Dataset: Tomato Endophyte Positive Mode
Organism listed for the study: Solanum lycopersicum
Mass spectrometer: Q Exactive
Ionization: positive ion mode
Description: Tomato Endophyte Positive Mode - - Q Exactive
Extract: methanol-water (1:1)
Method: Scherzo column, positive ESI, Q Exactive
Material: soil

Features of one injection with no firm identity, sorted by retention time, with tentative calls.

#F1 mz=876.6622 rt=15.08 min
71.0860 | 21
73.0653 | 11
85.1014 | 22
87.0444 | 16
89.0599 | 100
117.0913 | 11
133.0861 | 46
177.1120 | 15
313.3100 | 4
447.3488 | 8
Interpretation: Tentatively CCCCCCCCCCCCCCCCOCCOCCOCCOCCOCCOCCOCCOCCOCCOCCOCCOCCOCCOCCO or a related isomer (C44H90O15, [M+NH4]+). Likely class: Organooxygen compounds.
Peak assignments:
- 71.0860 = C5H11+
- 73.0653 = C4H9O+
- 85.1014 = C6H13+
- 87.0444 = C4H7O2+
- 89.0599 = C4H9O2+
- 117.0913 = C6H13O2+
- 133.0861 = C6H13O3+
- 177.1120 = C8H17O4+
- 313.3100 = C20H41O2+
- 447.3488 = C28H47O4+
Structure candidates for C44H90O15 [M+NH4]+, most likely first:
- CCCCCCCCCCCCCCCCOCCOCCOCCOCCOCCOCCOCCOCCOCCOCCOCCOCCOCCOCCO (43%)
- something else (57%)

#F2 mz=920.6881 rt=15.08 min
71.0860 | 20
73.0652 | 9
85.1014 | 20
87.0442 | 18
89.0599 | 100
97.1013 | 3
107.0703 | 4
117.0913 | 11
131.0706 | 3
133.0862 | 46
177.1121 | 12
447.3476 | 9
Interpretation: Tentatively CCCCCCCCCCCCCCCCOCCOCCOCCOCCOCCOCCOCCOCCOCCOCCOCCOCCOCCOCCOCCO or a related isomer (C46H94O16, [M+NH4]+). Likely class: Organooxygen compounds.
Peak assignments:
- 71.0860 = C5H11+
- 73.0652 = C4H9O+
- 85.1014 = C6H13+
- 87.0442 = C4H7O2+
- 89.0599 = C4H9O2+
- 117.0913 = C6H13O2+
- 133.0862 = C6H13O3+
- 177.1121 = C8H17O4+
- 447.3476 = C28H47O4+
Structure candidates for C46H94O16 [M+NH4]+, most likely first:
- CCCCCCCCCCCCCCCCOCCOCCOCCOCCOCCOCCOCCOCCOCCOCCOCCOCCOCCOCCOCCO (37%)
- something else (63%)

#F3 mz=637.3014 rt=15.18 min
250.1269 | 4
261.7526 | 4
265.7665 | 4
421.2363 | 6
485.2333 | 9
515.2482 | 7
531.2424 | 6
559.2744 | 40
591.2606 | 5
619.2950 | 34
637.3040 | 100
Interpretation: Ion C37H41N4O6+, likely [M+H]+ of C37H40N4O6; structure open. Likely class: Tetrapyrroles and derivatives.
Peak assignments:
- 515.2482 = C35H33NO3+•
- 531.2424 = C35H33NO4+•
- 591.2606 = C35H35N4O5+ (loss of C2H6O)
- 619.2950 = C37H39N4O5+ (loss of H2O)
- 637.3040 = precursor

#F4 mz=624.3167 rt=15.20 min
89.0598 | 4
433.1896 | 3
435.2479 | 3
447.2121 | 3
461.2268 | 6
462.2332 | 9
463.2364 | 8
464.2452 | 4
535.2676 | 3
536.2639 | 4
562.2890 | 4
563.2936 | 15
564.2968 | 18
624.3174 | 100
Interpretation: Mass differences fit C2H4O2 to 564.2968. Low-mass fragments fit 89.0598 C4H9O2+.

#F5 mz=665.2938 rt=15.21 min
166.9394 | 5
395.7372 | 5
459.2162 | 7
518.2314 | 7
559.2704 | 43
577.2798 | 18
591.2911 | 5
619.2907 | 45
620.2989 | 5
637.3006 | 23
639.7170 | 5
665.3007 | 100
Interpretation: Mass differences fit CO to 637.3006, CH2O2 to 619.2907. Candidate ion formulas, none certain: C37H45O11+, score 0.29.

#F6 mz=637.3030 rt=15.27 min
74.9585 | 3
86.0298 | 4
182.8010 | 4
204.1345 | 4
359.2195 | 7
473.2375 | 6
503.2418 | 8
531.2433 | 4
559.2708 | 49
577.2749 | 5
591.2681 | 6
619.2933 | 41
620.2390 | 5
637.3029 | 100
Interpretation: Ion formula probably C37H41N4O6+. Likely class: Tetrapyrroles and derivatives.
Peak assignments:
- 204.1345 = C8H18N3O3+
- 359.2195 = C17H31N2O6+
- 473.2375 = C33H31NO2+•
- 559.2708 = C35H35N4O3+ (loss of C2H6O3)
- 619.2933 = C37H39N4O5+ (loss of H2O)
- 637.3029 = precursor

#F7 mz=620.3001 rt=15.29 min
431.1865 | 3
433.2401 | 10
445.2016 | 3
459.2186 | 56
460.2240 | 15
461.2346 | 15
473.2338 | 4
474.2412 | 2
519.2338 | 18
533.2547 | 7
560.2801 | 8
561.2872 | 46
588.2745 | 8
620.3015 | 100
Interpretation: Mass differences fit CH4O to 588.2745, C2H4O2 to 560.2801. Candidate ion formulas, none certain: C39H42NO6+, score 0.19.

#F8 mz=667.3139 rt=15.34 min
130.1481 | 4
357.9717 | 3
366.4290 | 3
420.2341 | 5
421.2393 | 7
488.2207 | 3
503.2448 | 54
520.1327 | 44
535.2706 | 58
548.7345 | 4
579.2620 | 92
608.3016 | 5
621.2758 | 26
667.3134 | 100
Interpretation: Ion C38H43N4O7+, likely [M+H]+ of C38H42N4O7; structure open. Likely class: Tetrapyrroles and derivatives. A better scan would help confirm this.
Peak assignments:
- 420.2341 = C30H30NO+
- 535.2706 = C33H35N4O3+
- 579.2620 = C34H35N4O5+ (loss of C4H8O2)
- 667.3134 = precursor
Structure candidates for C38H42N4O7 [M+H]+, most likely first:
- COC(=O)CCC1=C(C)c2cc3[nH]c(cc4nc(cc5[nH]c(cc1n2)c(C)c5CCC(=O)OC)C(CCC(=O)OC)=C4C)c(C)c3C(C)=O (22%)
- C=Cc1c2[nH]c(c1C)C=C1N=C(C(=C(O)C(=O)OC)C3=NC(=CC4=NC(=C2)C(C)=C4CC)C(C)=C3C(=O)OC)C(CCC(=O)OCC)C1C (10%)
- CCC1=C(C)C2=NC1=CC1=C(C)C3=C(O)C(C)(C(=O)OC)C(=C4NC(=CC5=NC(=C2)C(CC(=O)OC)=C5C)C(C)C4CCC(=O)OC)C3=N1 (6%)
- C=Cc1c(C)c2cc3nc(c4c5nc(cc6[nH]c(cc1[nH]2)c(C)c6CC)C(C)=C5C(=O)OC4(O)C(=O)OCC)C(CCC(=O)OCC)C3C (3%)
- COC(=O)CCC1=C(C)C2=NC1=Cc1[nH]c(c(=C(C)O)c1C)=CC1=NC(=CC3=NC(=C2)C(C)=C3CCC(=O)OC)C(CCC(=O)OC)=C1C (3%)
- something else (56%)

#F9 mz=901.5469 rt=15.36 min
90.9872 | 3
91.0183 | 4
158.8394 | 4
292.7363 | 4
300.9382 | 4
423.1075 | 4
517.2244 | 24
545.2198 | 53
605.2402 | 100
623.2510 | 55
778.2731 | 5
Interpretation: Ion C55H73N4O7+, likely [M+H]+ of C55H72N4O7; structure open.
Peak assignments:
- 545.2198 = C33H29N4O4+
- 605.2402 = C35H33N4O6+
- 623.2510 = C35H35N4O7+
Structure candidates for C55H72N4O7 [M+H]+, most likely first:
- C=Cc1c(C)c2cc3nc(c4c5[nH]c(cc6nc(cc1[nH]2)C(C=O)=C6CC)c(C)c5C(=O)C4(O)C(=O)OC)C(CCC(=O)OCC=C(C)CCCC(C)CCCC(C)CCCC(C)C)C3C (30%)
- C=Cc1c(C)c2cc3nc(c4c5[nH]c(cc6nc(cc1[nH]2)C(C=O)=C6CC)c(C)c5C(=O)C4C(=O)OC)C(CCC(=O)OCC=C(C)CCCC(C)CCCC(C)CCCC(C)C)C3(C)O (in silico) (3%)
- something else (67%)

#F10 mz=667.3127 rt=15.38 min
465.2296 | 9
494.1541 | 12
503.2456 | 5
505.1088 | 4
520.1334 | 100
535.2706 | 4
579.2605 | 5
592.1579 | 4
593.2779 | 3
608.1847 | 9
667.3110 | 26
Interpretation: Composition C38H43N4O7+; not identified further. A better scan would help confirm this.

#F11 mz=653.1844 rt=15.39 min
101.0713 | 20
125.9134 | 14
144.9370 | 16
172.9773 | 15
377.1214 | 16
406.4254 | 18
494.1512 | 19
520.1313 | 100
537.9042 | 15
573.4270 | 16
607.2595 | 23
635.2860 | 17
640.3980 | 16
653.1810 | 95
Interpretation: Low-mass fragments fit 101.0713 C4H9N2O+.

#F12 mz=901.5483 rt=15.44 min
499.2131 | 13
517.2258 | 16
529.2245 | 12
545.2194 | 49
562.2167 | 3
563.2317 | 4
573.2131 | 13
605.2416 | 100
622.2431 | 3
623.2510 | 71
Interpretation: Ion C55H73N4O7+, likely [M+H]+ of C55H72N4O7; structure open.
Peak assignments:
- 545.2194 = C33H29N4O4+
- 573.2131 = C34H29N4O5+
- 605.2416 = C35H33N4O6+
- 623.2510 = C35H35N4O7+
Structure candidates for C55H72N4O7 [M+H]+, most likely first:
- C=Cc1c(C)c2cc3nc(c4c5[nH]c(cc6nc(cc1[nH]2)C(C=O)=C6CC)c(C)c5C(=O)C4(O)C(=O)OC)C(CCC(=O)OCC=C(C)CCCC(C)CCCC(C)CCCC(C)C)C3C (30%)
- C=Cc1c(C)c2cc3nc(c4c5[nH]c(cc6nc(cc1[nH]2)C(C=O)=C6CC)c(C)c5C(=O)C4C(=O)OC)C(CCC(=O)OCC=C(C)CCCC(C)CCCC(C)CCCC(C)C)C3(C)O (in silico) (3%)
- something else (67%)

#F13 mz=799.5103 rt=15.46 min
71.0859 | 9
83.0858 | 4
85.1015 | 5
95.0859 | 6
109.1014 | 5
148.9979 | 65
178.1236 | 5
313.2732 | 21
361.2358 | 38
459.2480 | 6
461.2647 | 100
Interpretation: Low-mass fragments fit 95.0859 C7H11+, 71.0859 C5H11+.

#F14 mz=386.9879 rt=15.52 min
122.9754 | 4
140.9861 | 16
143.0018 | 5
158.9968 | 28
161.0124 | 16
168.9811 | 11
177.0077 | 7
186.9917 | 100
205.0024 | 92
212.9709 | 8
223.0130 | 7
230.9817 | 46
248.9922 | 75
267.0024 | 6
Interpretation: Likely metal adduct ion.

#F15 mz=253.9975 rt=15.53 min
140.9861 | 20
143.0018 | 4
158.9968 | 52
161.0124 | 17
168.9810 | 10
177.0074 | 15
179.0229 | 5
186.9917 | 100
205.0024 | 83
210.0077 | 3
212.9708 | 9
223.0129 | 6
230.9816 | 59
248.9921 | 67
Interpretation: Likely metal adduct ion.

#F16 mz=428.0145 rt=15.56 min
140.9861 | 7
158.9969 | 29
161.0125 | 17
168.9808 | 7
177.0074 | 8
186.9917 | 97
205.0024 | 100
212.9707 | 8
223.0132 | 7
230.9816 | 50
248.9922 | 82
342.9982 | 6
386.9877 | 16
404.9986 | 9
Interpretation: Candidate ion formulas, none certain: C12H16NO12P2+, score 0.24.

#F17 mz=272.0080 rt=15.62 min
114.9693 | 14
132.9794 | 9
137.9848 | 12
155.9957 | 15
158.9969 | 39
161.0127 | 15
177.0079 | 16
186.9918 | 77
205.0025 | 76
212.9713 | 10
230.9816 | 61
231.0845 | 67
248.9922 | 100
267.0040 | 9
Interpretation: Likely metal adduct ion.

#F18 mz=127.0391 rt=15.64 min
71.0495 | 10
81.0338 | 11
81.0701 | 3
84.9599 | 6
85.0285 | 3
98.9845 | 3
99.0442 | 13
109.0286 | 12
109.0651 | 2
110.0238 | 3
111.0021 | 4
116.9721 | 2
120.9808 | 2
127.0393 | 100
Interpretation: Mass differences fit H2O to 109.0286, CO to 99.0442, C2H2O to 85.0285, CH2O2 to 81.0338. Low-mass fragments fit 109.0286 C6H5O2+, 99.0442 C5H7O2+, 85.0285 C4H5O2+, 81.0338 C5H5O+, 71.0495 C4H7O+.

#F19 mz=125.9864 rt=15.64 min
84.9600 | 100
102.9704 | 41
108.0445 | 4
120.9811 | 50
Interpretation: Reads as calcium adduct ion (CaC3H4NO2+).

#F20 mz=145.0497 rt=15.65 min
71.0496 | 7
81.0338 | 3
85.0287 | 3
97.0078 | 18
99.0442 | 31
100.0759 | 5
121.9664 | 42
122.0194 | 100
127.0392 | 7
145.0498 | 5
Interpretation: Composition C6H9O4+; not identified further. Some main peaks are unassigned, so the spectrum may be mixed.

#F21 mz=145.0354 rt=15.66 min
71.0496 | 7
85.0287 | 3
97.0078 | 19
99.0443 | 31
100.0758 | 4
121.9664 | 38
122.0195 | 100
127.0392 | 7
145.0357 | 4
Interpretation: Low-mass fragments fit 99.0443 C5H7O2+, 71.0496 C4H7O+.

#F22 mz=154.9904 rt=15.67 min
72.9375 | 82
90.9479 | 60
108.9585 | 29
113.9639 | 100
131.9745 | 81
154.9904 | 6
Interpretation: Likely inorganic or metal-containing ion.

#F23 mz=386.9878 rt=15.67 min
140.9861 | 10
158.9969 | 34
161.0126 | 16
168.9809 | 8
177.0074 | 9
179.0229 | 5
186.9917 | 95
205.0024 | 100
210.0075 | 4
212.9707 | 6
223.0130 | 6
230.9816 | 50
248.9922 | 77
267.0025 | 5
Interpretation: Likely metal adduct ion.

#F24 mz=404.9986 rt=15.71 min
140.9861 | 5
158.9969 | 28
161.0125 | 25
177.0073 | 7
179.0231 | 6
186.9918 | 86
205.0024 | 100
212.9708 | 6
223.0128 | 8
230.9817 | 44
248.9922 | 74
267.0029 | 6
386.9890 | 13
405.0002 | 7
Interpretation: Mass differences fit H2O to 386.9890. Candidate ion formulas, none certain: C15H11NaO10P+, score 0.77; C16H11ClNaO9+, score 0.19. If right, neutral C15H11O10P, [M+Na]+. Assuming C15H11NaO10P+: main product ions: 386.9890 C15H9NaO9P+, 248.9922 C9H7NaO5P+, 230.9817 C9H5NaO4P+, 205.0024 C8H7NaO3P+.

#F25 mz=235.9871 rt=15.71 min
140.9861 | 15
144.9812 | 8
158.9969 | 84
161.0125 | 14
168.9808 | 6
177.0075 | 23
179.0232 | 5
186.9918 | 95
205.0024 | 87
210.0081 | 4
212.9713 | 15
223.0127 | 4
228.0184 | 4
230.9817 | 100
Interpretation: Likely metal adduct ion.

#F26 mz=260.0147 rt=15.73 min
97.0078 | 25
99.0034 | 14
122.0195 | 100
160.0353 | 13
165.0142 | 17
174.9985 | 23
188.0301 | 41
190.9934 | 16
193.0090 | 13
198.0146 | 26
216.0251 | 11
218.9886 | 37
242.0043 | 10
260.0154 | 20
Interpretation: Mass differences fit H2O to 242.0043, CO2 to 216.0251. Candidate ion formulas, none certain: C7H6N3O8+, score 0.67. If right, neutral C7H5N3O8, [M+H]+. Assuming C7H6N3O8+: peaks explained: 242.0043 C7H4N3O7+, 218.9886 C5H3N2O8+, 216.0251 C6H6N3O6+, 198.0146 C6H4N3O5+, 193.0090 C4H5N2O7+, 190.9934 C4H3N2O7+, 188.0301 C5H6N3O5+, 174.9985 C4H3N2O6+, 160.0353 C4H6N3O4+.

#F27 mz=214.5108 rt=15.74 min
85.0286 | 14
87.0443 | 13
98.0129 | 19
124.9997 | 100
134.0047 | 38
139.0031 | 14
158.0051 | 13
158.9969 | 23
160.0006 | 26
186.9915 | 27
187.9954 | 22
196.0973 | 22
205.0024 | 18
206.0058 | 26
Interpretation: No annotation.

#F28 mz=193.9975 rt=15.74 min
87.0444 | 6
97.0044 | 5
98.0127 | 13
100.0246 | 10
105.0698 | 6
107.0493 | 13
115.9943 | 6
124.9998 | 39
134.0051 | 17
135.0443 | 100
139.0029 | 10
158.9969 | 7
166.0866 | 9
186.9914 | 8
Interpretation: Not annotated.

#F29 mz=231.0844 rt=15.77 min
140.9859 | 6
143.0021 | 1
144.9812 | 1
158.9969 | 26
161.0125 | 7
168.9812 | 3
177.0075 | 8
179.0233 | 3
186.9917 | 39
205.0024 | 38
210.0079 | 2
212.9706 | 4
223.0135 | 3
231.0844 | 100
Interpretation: Likely inorganic or metal-containing ion. A better scan would help confirm this.
